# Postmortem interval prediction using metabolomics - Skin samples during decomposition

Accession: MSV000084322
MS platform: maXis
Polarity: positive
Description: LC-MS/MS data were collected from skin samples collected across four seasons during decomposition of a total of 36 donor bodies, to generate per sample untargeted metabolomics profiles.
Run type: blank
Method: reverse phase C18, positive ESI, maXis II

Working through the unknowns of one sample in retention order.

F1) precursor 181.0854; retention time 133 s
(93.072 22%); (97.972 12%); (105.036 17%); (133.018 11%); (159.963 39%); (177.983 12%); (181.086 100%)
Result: Ion formula probably C10H13O3+. A better scan would help confirm this.

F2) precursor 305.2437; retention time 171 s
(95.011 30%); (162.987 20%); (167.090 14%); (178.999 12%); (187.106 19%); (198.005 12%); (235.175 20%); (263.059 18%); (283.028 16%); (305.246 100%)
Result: Ion formula probably C18H34NaO2+. This ion alone may not settle the call.

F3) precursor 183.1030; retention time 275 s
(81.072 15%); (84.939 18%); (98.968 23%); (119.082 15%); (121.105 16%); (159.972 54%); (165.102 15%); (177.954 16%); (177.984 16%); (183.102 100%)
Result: Ion formula probably C10H15O3+. A better scan would help confirm this. Much of the strong signal is not assigned to this ion.

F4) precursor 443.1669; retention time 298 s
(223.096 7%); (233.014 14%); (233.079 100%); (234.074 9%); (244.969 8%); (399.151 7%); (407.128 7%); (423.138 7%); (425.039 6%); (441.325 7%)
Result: Ion formula probably C22H28NaO8+. A better scan would help confirm this.

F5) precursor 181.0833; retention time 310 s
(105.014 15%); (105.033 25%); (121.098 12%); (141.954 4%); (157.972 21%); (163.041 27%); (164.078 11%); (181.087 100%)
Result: Ion formula probably C10H13O3+. This ion alone may not settle the call.

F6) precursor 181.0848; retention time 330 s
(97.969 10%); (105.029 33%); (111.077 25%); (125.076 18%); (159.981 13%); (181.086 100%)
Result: Ion formula probably C10H13O3+. This ion alone may not settle the call.

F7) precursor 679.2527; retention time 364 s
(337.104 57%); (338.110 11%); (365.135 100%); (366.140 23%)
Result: Candidate ion formulas, none certain: C40H39O10+, score 0.15.

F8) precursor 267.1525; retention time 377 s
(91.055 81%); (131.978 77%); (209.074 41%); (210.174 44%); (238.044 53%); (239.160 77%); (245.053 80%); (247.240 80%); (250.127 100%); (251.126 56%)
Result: Losses from the precursor: NH3 to 250.127, CO to 239.160. Fragments with one fitting formula: 91.055 C7H7+. Commonly read as 91.055 (benzyl or tropylium), though other structures fit.

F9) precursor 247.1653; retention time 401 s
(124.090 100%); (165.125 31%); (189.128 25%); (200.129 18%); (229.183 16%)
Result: Ion formula probably C12H19N6+. A better scan would help confirm this.

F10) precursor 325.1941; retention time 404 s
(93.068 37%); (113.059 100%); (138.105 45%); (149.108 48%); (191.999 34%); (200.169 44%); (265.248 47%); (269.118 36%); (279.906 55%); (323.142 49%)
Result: Ion formula probably C16H30NaO5+. This ion alone may not settle the call.

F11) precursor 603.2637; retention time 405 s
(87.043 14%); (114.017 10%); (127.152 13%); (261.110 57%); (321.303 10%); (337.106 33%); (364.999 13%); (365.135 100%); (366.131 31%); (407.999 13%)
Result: Fragments with one fitting formula: 87.043 C4H7O2+.

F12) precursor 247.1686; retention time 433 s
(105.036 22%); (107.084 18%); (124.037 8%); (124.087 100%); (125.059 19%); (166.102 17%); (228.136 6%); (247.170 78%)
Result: Possibly a dimer of the ion at 124.087. Candidate ion formulas, none certain: C16H23O2+, score 0.68. Under C16H23O2+: peaks explained: 125.059 C7H9O2+, 107.084 C8H11+.

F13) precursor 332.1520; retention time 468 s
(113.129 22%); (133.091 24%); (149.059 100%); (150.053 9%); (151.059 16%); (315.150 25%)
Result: Ion formula probably C18H22NO5+. A better scan would help confirm this.
Peak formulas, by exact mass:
- 151.059: C5H11O5+
- 149.059: C9H9O2+

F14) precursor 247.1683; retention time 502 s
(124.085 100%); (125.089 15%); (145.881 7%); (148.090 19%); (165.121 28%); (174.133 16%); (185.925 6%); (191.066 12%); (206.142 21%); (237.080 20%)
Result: Ion formula probably C12H19N6+. A better scan would help confirm this.
Peak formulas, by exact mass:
- 206.142: C10H16N5+ loss of C2H3N
- 124.085: C6H10N3+

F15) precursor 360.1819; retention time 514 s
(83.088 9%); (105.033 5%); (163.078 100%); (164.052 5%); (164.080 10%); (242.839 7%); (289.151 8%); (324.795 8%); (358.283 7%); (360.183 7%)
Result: The ion is C20H26NO5+. A better scan would help confirm this. Much of the strong signal is not assigned to this ion.

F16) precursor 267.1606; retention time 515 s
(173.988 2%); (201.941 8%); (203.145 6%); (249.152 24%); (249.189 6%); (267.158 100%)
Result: The ion is C15H23O4+. A better scan would help confirm this.
